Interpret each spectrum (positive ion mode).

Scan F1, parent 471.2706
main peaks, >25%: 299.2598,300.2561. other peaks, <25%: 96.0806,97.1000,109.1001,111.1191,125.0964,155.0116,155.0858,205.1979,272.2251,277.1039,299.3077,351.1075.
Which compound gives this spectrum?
Tentatively the lipid LPG 15:0 (C21H43O9P, [M+H]+). RT = 391 s.
Peaks: 299.2598 C18H35O3+ | 277.1039 C8H22O8P+ | 155.0858 C12H11+ | 125.0964 C8H13O+ | 109.1001 C8H13+ | 97.1000 C7H13+

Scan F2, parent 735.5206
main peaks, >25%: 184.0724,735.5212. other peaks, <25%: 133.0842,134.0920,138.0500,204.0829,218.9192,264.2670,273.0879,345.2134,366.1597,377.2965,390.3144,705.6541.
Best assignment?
Unassigned. RT = 531 s

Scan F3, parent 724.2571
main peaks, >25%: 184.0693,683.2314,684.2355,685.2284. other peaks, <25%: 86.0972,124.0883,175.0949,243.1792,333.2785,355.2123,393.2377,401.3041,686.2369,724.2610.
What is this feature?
Fragments with one fitting formula: 86.0972 C5H12N+. RT = 598 s

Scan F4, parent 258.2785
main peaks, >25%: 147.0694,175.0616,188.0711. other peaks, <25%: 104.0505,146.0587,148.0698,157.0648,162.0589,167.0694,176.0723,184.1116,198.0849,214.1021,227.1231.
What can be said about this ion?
Unknown. RT = 601 s

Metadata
Acquired on: maXis
Run type: medium control
Project: Bicarbonate and Pseudomonas 3D
